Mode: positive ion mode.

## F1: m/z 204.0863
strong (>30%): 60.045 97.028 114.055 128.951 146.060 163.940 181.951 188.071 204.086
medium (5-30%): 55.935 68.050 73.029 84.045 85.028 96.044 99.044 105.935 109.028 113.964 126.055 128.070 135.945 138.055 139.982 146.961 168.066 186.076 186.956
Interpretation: Composition C8H14NO5+; not identified further. tR 59 s.

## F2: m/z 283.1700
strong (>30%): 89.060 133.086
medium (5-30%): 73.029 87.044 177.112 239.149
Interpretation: Fragments with one fitting formula: 89.060 C4H9O2+, 87.044 C4H7O2+, 73.029 C3H5O2+. Commonly read as 89.060 (polyethylene glycol unit), though other structures fit. tR 66 s.

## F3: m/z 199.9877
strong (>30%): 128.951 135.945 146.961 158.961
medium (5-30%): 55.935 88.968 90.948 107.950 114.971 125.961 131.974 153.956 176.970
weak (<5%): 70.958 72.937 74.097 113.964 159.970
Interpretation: Likely inorganic or metal-containing ion. tR 61 s.

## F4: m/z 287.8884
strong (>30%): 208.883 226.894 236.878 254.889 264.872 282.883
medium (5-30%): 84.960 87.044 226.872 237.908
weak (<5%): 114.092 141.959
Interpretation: Likely inorganic or metal-containing ion. tR 61 s.

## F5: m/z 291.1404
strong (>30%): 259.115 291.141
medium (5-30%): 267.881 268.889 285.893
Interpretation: Best ion formula, uncertain: C11H24NaO7+. This ion alone may not settle the call. tR 65 s.
Assigned peaks: 259.115 C10H20NaO6+ loss of CH4O | 291.141 precursor

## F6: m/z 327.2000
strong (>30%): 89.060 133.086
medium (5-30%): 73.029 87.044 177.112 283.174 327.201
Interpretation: Likely heptaethylene glycol, OCCOCCOCCOCCOCCOCCOCCO (C14H30O8, [M+H]+). Likely class: Organooxygen compounds. tR 63 s.
Assigned peaks: 73.029 C3H5O2+ | 87.044 C4H7O2+ | 89.060 C4H9O2+ (*CCOCCO) | 177.112 C8H17O4+ (*CCOCCOCCOCCO) | 283.174 C12H27O7+ loss of C2H4O | 327.201 precursor
Possible structures for C14H30O8 [M+H]+ (probability): heptaethylene glycol, OCCOCCOCCOCCOCCOCCOCCO, p=74% | not listed, p=26%

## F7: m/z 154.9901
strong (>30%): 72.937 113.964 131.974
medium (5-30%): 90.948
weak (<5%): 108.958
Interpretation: Likely inorganic or metal-containing ion. tR 66 s.

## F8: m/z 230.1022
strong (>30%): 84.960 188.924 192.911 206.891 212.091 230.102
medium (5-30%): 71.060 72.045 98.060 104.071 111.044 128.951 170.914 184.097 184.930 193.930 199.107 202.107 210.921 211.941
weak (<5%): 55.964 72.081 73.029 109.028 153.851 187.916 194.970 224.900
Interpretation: Composition C10H16NO5+; not identified further. A better scan would help confirm this. Some main peaks are unassigned, so the spectrum may be mixed. tR 70 s.

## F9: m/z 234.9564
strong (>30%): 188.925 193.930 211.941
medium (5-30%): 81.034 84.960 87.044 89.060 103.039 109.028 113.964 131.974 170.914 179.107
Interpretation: Likely inorganic or metal-containing ion. tR 60 s.

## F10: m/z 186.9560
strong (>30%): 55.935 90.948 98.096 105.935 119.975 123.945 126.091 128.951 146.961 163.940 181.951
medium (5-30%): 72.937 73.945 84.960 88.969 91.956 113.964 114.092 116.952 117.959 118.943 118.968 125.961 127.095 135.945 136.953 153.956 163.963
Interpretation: Likely inorganic or metal-containing ion. tR 58 s.

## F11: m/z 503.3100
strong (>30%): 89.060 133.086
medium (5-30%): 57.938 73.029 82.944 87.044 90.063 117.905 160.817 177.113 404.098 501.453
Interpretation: Fragments with one fitting formula: 89.060 C4H9O2+, 87.044 C4H7O2+, 73.029 C3H5O2+. Commonly read as 89.060 (polyethylene glycol unit), though other structures fit. Ranked ion formulas (unconfirmed): C28H43N2O6+ (score 0.11, explains 61%). tR 65 s.

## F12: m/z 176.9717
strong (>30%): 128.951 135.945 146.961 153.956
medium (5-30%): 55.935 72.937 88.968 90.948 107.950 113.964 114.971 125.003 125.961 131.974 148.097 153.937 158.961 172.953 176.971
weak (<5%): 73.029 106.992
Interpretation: Likely inorganic or metal-containing ion. tR 72 s.

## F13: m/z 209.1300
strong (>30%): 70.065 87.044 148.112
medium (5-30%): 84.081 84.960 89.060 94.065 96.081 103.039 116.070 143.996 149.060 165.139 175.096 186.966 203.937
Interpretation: Fragments with one fitting formula: 165.139 C10H17N2+, 148.112 C10H14N+, 116.070 C5H10NO2+, 96.081 C6H10N+, 94.065 C6H8N+, 89.060 C4H9O2+, 87.044 C4H7O2+, 84.081 C5H10N+, 70.065 C4H8N+. Commonly read as 70.065 (proline immonium), though other structures fit. tR 63 s.

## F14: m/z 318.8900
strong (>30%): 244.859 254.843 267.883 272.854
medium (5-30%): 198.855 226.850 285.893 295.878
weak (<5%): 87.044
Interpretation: Likely inorganic or metal-containing ion. tR 71 s.

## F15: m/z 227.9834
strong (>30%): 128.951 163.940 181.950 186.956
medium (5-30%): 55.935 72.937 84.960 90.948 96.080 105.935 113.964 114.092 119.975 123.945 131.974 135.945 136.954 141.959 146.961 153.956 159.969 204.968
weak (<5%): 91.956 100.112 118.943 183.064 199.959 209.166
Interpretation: Likely inorganic or metal-containing ion. tR 69 s.

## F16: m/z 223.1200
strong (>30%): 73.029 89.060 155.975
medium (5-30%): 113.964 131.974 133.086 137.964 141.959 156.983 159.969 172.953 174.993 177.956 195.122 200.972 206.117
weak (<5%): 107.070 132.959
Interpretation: Fragments with one fitting formula: 89.060 C4H9O2+, 73.029 C3H5O2+. Commonly read as 89.060 (polyethylene glycol unit), though other structures fit. tR 58 s.

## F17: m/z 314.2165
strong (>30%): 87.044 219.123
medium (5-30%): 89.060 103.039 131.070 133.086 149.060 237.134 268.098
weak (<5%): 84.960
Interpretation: Likely magnesium adduct ion: MgC13H30N4O3+. tR 64 s.

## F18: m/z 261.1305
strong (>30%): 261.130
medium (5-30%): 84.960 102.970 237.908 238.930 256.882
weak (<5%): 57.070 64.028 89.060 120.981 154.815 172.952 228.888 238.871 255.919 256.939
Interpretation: Composition C10H22NaO6+; not identified further. This ion alone may not settle the call. tR 70 s.

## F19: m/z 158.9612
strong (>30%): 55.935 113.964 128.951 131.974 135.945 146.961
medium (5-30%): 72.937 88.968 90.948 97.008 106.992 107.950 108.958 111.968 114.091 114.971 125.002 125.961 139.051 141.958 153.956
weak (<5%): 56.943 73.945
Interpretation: Likely inorganic or metal-containing ion. tR 59 s.

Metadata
Source given for the study: environmental samples
Acquired on: Q Exactive
Study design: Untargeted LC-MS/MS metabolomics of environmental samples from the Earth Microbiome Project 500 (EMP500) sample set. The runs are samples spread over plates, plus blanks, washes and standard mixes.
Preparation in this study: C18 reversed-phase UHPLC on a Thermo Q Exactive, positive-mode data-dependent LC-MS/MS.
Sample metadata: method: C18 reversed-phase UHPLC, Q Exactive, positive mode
Study: EMP 500 Metabolomics
Repository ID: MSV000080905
